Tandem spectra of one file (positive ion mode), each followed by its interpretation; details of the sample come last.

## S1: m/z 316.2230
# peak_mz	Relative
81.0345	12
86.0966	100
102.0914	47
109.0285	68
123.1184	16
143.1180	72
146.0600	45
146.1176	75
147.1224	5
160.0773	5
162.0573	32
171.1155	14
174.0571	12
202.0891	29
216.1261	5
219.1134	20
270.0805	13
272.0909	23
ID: Low-mass fragments fit 143.1180 C7H15N2O+, 109.0285 C6H5O2+, 86.0966 C5H12N+. Ranked ion formulas (unconfirmed): C15H30N3O4+, score 0.30. RT 2.8 min.

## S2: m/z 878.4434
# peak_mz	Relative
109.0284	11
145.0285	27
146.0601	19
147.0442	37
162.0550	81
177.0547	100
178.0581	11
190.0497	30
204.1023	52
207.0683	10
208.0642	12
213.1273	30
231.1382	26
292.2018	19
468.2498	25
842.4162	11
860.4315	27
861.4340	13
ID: Neutral losses: H2O to 860.4315. RT 2.8 min.

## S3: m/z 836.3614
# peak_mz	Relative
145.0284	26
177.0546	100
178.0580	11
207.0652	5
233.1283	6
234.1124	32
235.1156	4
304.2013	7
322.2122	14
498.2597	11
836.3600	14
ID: C43H54N3O14+; most likely C43H53N3O14 as [M+H]+. No structure assigned. Confidence 0.81. RT 2.8 min.
Peaks: 836.3600 C43H54N3O14+ (precursor); 498.2597 C27H36N3O6+; 322.2122 C17H28N3O3+; 304.2013 C17H26N3O2+; 234.1124 C13H16NO3+; 233.1283 C13H17N2O2+; 207.0652 C11H11O4+; 177.0546 C10H9O3+; 145.0284 C9H5O2+

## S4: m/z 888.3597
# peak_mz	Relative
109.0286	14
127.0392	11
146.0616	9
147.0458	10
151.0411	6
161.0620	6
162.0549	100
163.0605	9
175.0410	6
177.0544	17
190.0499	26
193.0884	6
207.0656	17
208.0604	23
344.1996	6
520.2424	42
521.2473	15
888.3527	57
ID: Low-mass fragments fit 127.0392 C6H7O3+, 109.0286 C6H5O2+. RT 2.8 min.

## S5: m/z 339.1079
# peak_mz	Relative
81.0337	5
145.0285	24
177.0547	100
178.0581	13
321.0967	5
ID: [M+H-H2O]+ of C16H20O9; a weak lead is HY-N2723, COc1cc(C=CC(=O)OCC2OC(O)C(O)C(O)C2O)ccc1O or something close to it. Class: Cinnamic acids and derivatives. Confidence 0.51. RT 2.8 min.
Peaks: 321.0967 C16H17O7+ loss of H2O; 177.0547 C10H9O3+; 145.0285 C9H5O2+; 81.0337 C5H5O+
Chance of each structure for C16H20O9 [M+H-H2O]+: HY-N2723, COc1cc(C=CC(=O)OCC2OC(O)C(O)C(O)C2O)ccc1O (0.19); Feruloyl Hexoside, COc1cc(C=CC(=O)OC2OC(CO)C(O)C(O)C2O)ccc1O (0.14); not listed (0.67)

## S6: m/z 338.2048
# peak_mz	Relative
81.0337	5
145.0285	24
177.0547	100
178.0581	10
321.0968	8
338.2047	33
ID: C15H29N3NaO4+; most likely C15H29N3O4 as [M+Na]+. No structure assigned. This ion alone may not settle the call. Confidence 0.89. RT 2.8 min.
Peaks: 338.2047 C15H29N3NaO4+ (precursor); 177.0547 C10H9O3+; 145.0285 C9H5O2+; 81.0337 C5H5O+

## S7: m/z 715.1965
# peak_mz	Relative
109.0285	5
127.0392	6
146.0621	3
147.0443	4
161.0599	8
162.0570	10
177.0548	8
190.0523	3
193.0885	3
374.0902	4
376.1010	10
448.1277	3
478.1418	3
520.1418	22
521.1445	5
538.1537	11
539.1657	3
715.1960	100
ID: Neutral losses: C6H8O6 to 539.1657. Low-mass fragments fit 127.0392 C6H7O3+. RT 2.7 min.

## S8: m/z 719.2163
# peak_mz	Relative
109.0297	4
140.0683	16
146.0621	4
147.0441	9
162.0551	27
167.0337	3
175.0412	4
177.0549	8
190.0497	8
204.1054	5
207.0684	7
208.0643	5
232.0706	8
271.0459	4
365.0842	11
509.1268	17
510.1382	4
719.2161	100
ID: No annotation. RT 2.8 min.

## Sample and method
Organism: Zea mays with Bacillus subtilis
MS platform: Q-Exactive
Preparation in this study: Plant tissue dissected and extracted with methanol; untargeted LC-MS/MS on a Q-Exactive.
Material: corn plant tissue
Treatment: Bacillus subtilis inoculation
Extract: methanol
Data set: Corn-Bacillus Interaction V
